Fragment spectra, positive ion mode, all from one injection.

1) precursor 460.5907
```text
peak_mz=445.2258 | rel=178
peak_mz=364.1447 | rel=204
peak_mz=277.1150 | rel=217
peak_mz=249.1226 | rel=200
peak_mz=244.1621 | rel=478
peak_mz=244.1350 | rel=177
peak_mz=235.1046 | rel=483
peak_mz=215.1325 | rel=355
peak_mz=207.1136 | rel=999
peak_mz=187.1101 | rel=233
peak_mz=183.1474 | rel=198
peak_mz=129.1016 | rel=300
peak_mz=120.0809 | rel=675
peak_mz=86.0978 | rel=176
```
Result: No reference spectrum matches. Formula: undetermined. Small ions: 120.0809 C8H10N+. Commonly read as 120.0809 (phenylalanine immonium), though other structures fit. RT = 235 s

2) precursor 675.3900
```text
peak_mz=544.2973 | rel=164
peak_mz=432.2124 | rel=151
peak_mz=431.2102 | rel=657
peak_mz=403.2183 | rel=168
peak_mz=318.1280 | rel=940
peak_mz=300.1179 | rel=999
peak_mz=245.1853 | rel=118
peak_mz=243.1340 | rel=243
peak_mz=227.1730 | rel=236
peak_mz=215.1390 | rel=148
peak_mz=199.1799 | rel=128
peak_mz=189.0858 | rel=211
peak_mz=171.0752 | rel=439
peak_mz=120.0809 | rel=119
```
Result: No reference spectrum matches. Formula: undetermined. Small ions: 120.0809 C8H10N+. RT = 236 s

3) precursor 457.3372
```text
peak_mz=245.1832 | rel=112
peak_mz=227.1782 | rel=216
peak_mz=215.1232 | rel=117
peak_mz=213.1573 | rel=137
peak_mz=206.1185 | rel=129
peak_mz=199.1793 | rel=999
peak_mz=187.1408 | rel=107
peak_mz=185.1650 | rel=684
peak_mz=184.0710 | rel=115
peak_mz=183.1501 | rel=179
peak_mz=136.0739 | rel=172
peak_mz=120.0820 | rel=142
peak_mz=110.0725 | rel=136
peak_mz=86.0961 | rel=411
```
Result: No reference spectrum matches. Formula: undetermined. Small ions: 86.0961 C5H12N+. RT = 238 s

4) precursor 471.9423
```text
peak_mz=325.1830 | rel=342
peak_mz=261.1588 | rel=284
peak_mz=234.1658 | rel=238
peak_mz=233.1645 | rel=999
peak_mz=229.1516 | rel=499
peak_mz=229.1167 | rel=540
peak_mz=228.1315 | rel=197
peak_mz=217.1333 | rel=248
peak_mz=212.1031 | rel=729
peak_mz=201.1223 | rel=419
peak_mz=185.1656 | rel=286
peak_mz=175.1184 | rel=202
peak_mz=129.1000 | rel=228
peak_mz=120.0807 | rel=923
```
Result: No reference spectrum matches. Formula: undetermined. Small ions: 120.0807 C8H10N+. Commonly read as 120.0807 (phenylalanine immonium), though other structures fit. RT = 238 s

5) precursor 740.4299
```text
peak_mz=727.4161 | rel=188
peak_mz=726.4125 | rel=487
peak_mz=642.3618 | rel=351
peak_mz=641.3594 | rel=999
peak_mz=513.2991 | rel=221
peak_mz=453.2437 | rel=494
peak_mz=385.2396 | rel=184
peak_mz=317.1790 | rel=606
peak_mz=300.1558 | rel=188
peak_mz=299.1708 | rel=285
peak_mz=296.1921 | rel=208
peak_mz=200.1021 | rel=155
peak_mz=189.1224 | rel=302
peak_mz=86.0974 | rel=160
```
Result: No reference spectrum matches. Formula: undetermined. Small ions: 86.0974 C5H12N+. Commonly read as 86.0974 (leucine or isoleucine immonium), though other structures fit. RT = 243 s

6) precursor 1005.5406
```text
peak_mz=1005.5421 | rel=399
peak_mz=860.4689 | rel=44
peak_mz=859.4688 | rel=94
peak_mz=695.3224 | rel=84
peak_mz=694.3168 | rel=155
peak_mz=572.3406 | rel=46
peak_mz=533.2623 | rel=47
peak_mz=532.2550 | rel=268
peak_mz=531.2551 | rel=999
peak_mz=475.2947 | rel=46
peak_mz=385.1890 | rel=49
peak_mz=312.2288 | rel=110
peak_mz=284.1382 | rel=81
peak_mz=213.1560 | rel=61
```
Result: Tentative composition C50H73N10O12+. Much of the strong signal is not assigned to this ion. RT = 243 s

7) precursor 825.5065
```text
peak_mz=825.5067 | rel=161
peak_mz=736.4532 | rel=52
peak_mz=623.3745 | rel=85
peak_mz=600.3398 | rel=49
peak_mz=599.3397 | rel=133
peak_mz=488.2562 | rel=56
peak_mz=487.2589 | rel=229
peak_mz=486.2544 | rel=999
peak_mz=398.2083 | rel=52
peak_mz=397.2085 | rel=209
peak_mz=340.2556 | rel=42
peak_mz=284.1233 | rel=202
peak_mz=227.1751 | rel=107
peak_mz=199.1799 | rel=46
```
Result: Tentative composition C39H69N8O11+. RT = 246 s.
Peaks: 199.1799 C11H23N2O+ | 227.1751 C12H23N2O2+ | 284.1233 C12H18N3O5+ | 340.2556 C13H34N5O5+ | 600.3398 C30H50NO11+ | 736.4532 C37H62N5O10+ | 825.5067 C39H69N8O11+ (precursor)

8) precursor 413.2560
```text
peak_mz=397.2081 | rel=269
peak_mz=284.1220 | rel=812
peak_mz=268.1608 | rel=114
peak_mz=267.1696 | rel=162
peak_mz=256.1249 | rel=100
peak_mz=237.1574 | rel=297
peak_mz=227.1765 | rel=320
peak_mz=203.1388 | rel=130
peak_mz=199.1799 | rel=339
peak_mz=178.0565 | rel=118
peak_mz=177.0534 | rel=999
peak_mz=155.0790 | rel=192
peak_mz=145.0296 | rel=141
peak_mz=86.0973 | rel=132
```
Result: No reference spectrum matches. Formula: undetermined. Small ions: 86.0973 C5H12N+. RT = 247 s

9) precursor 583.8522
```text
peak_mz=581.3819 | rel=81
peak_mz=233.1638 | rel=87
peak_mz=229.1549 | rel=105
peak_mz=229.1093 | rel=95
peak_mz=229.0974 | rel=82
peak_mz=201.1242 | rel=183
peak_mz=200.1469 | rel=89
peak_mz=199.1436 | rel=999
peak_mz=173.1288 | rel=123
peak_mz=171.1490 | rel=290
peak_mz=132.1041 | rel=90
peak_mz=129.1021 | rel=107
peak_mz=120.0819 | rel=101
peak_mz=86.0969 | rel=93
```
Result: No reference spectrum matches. Formula: undetermined. Small ions: 86.0969 C5H12N+. RT = 250 s

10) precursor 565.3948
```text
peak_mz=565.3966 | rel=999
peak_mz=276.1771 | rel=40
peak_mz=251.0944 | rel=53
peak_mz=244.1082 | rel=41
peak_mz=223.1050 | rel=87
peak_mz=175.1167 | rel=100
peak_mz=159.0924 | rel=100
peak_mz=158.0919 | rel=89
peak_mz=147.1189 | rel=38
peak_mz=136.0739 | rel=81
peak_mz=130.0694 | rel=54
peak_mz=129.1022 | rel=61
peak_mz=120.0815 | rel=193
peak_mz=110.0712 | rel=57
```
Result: Tentative composition C30H53N4O6+. Class: Steroids and steroid derivatives. A better scan would help confirm this. RT = 250 s.
Peaks: 110.0712 C5H8N3+ | 120.0815 C8H10N+ | 129.1022 C6H13N2O+ | 158.0919 C6H12N3O2+ | 159.0924 C10H11N2+ | 244.1082 C13H14N3O2+ | 251.0944 C16H13NO2+• | 565.3966 C30H53N4O6+ (precursor)

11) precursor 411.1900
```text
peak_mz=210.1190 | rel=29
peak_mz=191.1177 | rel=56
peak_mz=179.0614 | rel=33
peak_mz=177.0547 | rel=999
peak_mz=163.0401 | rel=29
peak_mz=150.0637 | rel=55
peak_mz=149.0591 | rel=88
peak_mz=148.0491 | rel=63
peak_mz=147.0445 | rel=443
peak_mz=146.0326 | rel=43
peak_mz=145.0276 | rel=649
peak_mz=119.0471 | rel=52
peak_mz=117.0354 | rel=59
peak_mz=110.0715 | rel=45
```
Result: [M+H]+ of C23H26N2O5, probably COc1cc(C=CC(=O)NCCCCNC(=O)C=Cc2ccc(O)cc2)ccc1O. RT = 252 s.
Peaks: 145.0276 C9H5O2+ | 147.0445 C9H7O2+ coumaroyl acylium | 149.0591 C9H9O2+ | 177.0547 C10H9O3+ feruloyl acylium | 191.1177 C11H15N2O+
Candidates for C23H26N2O5 [M+H]+, with the chance of each: COc1cc(C=CC(=O)NCCCCNC(=O)C=Cc2ccc(O)cc2)ccc1O: 76% | other: 24%

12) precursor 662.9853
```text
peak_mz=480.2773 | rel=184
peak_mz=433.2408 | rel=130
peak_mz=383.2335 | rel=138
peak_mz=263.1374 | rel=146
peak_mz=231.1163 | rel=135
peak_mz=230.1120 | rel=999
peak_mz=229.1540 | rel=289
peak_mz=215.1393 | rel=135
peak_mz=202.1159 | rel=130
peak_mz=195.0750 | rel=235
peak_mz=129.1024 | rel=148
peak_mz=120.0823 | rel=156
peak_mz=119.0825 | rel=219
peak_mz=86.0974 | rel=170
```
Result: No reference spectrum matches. Formula: undetermined. Small ions: 86.0974 C5H12N+. Commonly read as 86.0974 (leucine or isoleucine immonium), though other structures fit. RT = 253 s

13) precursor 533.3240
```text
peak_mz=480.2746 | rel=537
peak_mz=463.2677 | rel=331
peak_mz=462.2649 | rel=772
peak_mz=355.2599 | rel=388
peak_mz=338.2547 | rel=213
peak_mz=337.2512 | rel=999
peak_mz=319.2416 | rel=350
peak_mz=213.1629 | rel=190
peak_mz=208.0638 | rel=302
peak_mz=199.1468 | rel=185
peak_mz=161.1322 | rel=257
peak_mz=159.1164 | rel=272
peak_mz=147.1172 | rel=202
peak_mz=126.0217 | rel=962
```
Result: [M+NH4]+ of C26H45NO7S; best candidate, uncertain: taurohyocholic acid, CC(CCC(=O)NCCS(=O)(=O)O)C1CCC2C3C(O)C(O)C4CC(O)CCC4(C)C3CCC12C. RT = 256 s.
Peaks: 126.0217 C2H8NO3S+ | 147.1172 C11H15+ | 159.1164 C12H15+ | 161.1322 C12H17+ | 199.1468 C15H19+ | 208.0638 C7H14NO4S+ | 213.1629 C16H21+ | 355.2599 C19H35N2O4+ | 480.2746 C26H42NO5S+
Candidates for C26H45NO7S [M+NH4]+, with the chance of each: taurohyocholic acid, CC(CCC(=O)NCCS(=O)(=O)O)C1CCC2C3C(O)C(O)C4CC(O)CCC4(C)C3CCC12C: 67% | CC(CCC(=O)NCCS(=O)(=O)O)C1CCC2C3(O)CCC4CC(O)CCC4(C)C3CC(O)C12C: 5% | other: 28%

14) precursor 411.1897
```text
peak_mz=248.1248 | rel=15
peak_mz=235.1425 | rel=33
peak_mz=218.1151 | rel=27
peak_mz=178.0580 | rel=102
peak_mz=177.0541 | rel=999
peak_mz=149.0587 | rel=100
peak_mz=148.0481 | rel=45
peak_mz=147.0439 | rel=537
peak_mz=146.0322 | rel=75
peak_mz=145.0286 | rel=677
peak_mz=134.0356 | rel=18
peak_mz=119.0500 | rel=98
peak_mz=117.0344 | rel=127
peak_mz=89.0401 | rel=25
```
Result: [M+H]+ of C23H26N2O5, probably COc1cc(C=CC(=O)NCCCCNC(=O)C=Cc2ccc(O)cc2)ccc1O. Class: Cinnamic acids and derivatives. RT = 257 s.
Peaks: 117.0344 C8H5O+ | 119.0500 C8H7O+ | 145.0286 C9H5O2+ | 147.0439 C9H7O2+ coumaroyl acylium | 149.0587 C9H9O2+ | 177.0541 C10H9O3+ feruloyl acylium
Candidates for C23H26N2O5 [M+H]+, with the chance of each: COc1cc(C=CC(=O)NCCCCNC(=O)C=Cc2ccc(O)cc2)ccc1O: 79% | other: 21%

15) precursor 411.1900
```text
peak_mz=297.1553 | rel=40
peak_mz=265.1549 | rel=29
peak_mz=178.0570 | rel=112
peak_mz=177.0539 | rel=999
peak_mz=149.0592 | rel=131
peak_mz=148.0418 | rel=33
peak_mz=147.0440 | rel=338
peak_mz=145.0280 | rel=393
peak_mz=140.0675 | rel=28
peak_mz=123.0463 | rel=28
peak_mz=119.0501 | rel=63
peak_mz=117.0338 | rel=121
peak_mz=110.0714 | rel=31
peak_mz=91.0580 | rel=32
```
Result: [M+H]+ of C23H26N2O5, probably COc1cc(C=CC(=O)NCCCCNC(=O)C=Cc2ccc(O)cc2)ccc1O. Class: Cinnamic acids and derivatives. RT = 260 s.
Peaks: 117.0338 C8H5O+ | 119.0501 C8H7O+ | 145.0280 C9H5O2+ | 147.0440 C9H7O2+ coumaroyl acylium | 149.0592 C9H9O2+ | 177.0539 C10H9O3+ feruloyl acylium
Candidates for C23H26N2O5 [M+H]+, with the chance of each: COc1cc(C=CC(=O)NCCCCNC(=O)C=Cc2ccc(O)cc2)ccc1O: 76% | other: 24%

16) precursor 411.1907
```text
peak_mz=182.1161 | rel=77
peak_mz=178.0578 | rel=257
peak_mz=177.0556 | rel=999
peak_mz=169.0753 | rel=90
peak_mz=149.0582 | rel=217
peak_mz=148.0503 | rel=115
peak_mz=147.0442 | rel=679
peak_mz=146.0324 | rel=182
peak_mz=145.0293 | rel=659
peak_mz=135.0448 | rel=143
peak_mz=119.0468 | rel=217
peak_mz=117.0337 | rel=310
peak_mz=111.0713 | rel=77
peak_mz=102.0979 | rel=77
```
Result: [M+H]+ of C23H26N2O5, probably COc1cc(C=CC(=O)NCCCCNC(=O)C=Cc2ccc(O)cc2)ccc1O. Class: Cinnamic acids and derivatives. RT = 262 s.
Peaks: 117.0337 C8H5O+ | 135.0448 C8H7O2+ | 145.0293 C9H5O2+ | 147.0442 C9H7O2+ coumaroyl acylium | 169.0753 C11H9N2+ | 177.0556 C10H9O3+ feruloyl acylium
Candidates for C23H26N2O5 [M+H]+, with the chance of each: COc1cc(C=CC(=O)NCCCCNC(=O)C=Cc2ccc(O)cc2)ccc1O: 75% | other: 25%

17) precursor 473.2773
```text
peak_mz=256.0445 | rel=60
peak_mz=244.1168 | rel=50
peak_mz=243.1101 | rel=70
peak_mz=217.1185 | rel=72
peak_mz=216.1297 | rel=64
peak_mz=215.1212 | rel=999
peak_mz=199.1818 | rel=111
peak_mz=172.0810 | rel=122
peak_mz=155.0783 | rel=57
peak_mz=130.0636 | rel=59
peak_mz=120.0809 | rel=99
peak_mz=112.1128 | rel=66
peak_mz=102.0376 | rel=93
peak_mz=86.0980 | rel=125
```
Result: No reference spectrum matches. Formula: undetermined. Small ions: 120.0809 C8H10N+, 112.1128 C7H14N+. RT = 264 s

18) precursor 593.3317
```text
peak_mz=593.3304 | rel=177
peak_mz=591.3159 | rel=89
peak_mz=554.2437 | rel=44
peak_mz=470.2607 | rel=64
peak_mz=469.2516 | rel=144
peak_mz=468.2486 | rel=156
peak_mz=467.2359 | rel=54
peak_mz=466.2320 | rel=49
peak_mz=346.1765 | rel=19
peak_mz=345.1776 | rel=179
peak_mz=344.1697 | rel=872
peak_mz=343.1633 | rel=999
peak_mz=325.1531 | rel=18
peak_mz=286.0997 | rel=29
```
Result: Likely formula C33H44N4O6 ([M+H]+, ion C33H45N4O6+). Class: Tetrapyrroles and derivatives. RT = 266 s.
Peaks: 344.1697 C14H24N4O6+• | 345.1776 C14H25N4O6+ | 466.2320 C26H32N3O5+ | 468.2486 C26H34N3O5+ | 593.3304 C33H45N4O6+ (precursor)
Candidates for C33H44N4O6 [M+H]+, with the chance of each: CCC1=C(C)C(=O)NC1CC1=NC(=Cc2[nH]c(CC3NC(=O)C(CC)C3C)c(C)c2CCC(=O)O)C(CCC(=O)O)=C1C (in silico): 12% | CCC=C(C)C(Cc1[nH]c(C=C2N=C(CC3NC(=O)C(C)=C3CC)C(C)=C2CCC(=O)O)c(CCC(=O)O)c1C)NC=O: 4% | other: 84%

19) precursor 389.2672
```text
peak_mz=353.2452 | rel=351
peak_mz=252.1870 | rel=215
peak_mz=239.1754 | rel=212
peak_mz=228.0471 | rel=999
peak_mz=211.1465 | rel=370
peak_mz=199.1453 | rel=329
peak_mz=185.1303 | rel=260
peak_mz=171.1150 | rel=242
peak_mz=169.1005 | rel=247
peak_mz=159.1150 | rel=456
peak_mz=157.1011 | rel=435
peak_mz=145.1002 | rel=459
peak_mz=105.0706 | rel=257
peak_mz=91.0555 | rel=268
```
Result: Composition C24H37O4+; not identified further. A better scan would help confirm this. RT = 268 s

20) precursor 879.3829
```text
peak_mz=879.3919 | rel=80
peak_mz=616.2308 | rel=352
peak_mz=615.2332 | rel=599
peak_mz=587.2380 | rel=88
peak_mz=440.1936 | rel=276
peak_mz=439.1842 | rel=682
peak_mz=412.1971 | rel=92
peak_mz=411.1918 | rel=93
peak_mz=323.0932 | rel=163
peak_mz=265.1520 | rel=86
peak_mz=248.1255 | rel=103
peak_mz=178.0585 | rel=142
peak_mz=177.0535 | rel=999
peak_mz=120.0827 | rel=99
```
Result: Likely formula C48H54N4O12 ([M+H]+, ion C48H55N4O12+). RT = 278 s.
Peaks: 411.1918 C23H27N2O5+ | 412.1971 C20H30NO8+

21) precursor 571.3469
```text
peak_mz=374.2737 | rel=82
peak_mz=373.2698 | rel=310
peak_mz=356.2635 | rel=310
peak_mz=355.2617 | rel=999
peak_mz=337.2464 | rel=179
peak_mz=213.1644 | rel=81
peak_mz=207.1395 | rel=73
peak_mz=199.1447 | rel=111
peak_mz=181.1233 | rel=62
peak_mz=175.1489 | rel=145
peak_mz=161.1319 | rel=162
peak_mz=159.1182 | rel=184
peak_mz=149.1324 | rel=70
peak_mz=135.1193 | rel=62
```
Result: Likely formula C30H50O10 ([M+H]+, ion C30H51O10+). Much of the strong signal is not assigned to this ion. RT = 279 s

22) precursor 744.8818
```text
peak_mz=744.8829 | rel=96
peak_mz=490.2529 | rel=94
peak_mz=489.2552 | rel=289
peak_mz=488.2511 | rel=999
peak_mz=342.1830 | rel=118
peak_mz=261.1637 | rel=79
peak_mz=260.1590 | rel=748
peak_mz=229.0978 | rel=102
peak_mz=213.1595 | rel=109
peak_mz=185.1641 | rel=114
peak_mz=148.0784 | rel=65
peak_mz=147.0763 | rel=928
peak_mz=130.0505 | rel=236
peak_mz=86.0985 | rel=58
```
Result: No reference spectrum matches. Formula: undetermined. Small ions: 147.0763 C5H11N2O3+, 130.0505 C5H8NO3+. RT = 284 s

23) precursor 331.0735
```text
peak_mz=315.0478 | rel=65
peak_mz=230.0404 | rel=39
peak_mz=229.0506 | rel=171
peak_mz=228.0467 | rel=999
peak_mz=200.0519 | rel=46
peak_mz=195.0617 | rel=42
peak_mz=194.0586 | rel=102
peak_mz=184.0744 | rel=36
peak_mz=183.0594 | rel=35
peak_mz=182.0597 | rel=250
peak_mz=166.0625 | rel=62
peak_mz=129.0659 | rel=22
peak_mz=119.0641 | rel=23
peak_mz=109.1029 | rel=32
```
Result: Tentative composition C16H15N2O4S+. RT = 297 s.
Peaks: 182.0597 C12H8NO+ | 200.0519 C12H10NS+ | 228.0467 C13H10NOS+

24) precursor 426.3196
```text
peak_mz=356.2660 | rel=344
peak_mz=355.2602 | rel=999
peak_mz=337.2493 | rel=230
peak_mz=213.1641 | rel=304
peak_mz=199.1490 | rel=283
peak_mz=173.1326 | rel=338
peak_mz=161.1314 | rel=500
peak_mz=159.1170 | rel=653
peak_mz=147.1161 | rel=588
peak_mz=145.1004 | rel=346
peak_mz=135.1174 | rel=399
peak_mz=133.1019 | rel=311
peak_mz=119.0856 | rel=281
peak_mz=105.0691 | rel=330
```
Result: Composition C24H44NO5+; not identified further. RT = 299 s.
Peaks: 105.0691 C8H9+ | 119.0856 C9H11+ | 133.1019 C10H13+ | 135.1174 C10H15+ | 145.1004 C11H13+ | 147.1161 C11H15+ | 159.1170 C12H15+ | 161.1314 C12H17+ | 173.1326 C13H17+ | 199.1490 C15H19+ | 213.1641 C16H21+

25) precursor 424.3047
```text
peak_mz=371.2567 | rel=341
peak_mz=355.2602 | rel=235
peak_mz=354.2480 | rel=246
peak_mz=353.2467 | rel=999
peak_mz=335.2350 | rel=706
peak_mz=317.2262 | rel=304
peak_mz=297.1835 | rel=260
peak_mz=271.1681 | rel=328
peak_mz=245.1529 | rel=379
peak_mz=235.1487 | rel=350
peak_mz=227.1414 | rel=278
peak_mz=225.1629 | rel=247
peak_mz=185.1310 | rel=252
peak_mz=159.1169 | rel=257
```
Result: [M+NH4]+ of C24H38O5; best candidate, uncertain: 7-Ketodeoxycholic acid, CC(CCC(=O)O)C1CCC2C3C(=O)CC4CC(O)CCC4(C)C3CC(O)C12C. RT = 304 s

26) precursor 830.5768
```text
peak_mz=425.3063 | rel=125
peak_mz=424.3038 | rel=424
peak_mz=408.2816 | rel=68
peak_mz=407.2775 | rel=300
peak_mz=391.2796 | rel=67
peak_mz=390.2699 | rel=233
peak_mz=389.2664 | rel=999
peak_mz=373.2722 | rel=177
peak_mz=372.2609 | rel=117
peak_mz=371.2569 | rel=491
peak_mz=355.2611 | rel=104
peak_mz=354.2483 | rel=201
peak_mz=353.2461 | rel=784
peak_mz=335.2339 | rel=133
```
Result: [2M+NH4]+ of C24H38O5, probably 3-alpha-7-beta-12-keto, CC(CCC(=O)O)C1CCC2C3C(O)CC4CC(O)CCC4(C)C3CC(=O)C12C. Class: Steroids and steroid derivatives. Another ion of the same compound would help confirm this. RT = 307 s.
Peaks: 353.2461 C24H33O2+ | 355.2611 C24H35O2+ | 371.2569 C24H35O3+ | 373.2722 C24H37O3+ | 389.2664 C24H37O4+ | 407.2775 C24H39O5+ | 424.3038 C24H42NO5+

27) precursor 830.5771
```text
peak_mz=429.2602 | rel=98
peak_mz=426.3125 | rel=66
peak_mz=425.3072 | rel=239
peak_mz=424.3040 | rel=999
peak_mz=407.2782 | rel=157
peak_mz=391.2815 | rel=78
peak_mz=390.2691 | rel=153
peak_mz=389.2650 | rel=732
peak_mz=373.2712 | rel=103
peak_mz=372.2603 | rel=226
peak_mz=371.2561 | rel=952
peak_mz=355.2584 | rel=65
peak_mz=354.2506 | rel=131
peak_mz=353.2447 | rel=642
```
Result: [2M+NH4]+ of C24H38O5; best candidate, uncertain: 3-alpha-7-beta-12-keto, CC(CCC(=O)O)C1CCC2C3C(O)CC4CC(O)CCC4(C)C3CC(=O)C12C. Another ion of the same compound would help confirm this. RT = 315 s.
Peaks: 371.2561 C24H35O3+ | 373.2712 C24H37O3+ | 407.2782 C24H39O5+ | 424.3040 C24H42NO5+ | 429.2602 C33H33+

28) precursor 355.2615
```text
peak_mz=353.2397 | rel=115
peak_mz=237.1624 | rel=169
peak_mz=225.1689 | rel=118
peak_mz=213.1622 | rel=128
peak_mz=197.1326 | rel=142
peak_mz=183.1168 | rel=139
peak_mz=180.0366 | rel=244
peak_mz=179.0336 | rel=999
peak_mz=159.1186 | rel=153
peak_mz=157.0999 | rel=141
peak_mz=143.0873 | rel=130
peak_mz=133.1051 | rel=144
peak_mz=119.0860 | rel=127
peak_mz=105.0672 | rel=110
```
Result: Tentative composition C24H35O2+. May be an in-source fragment. Much of the strong signal is not assigned to this ion. RT = 316 s

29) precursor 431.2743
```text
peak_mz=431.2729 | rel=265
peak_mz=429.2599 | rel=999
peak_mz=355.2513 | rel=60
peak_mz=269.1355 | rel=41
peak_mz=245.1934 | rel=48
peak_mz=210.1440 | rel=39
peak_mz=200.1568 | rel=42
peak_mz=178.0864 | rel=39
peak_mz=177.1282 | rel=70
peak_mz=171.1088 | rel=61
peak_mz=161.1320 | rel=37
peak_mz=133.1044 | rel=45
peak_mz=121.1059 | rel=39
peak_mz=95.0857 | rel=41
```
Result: Tentative composition C24H40NaO5+. A better scan would help confirm this. RT = 317 s

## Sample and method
Sample origin: Mus musculus
Acquired on: maXis 4G
Preparation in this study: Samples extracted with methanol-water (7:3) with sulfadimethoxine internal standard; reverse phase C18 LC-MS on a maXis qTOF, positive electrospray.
Treatment: glycocholic acid gavage
Extract: methanol-water (7:3)
Material: ileum
Dataset: Bile acids gavage experiment
Repository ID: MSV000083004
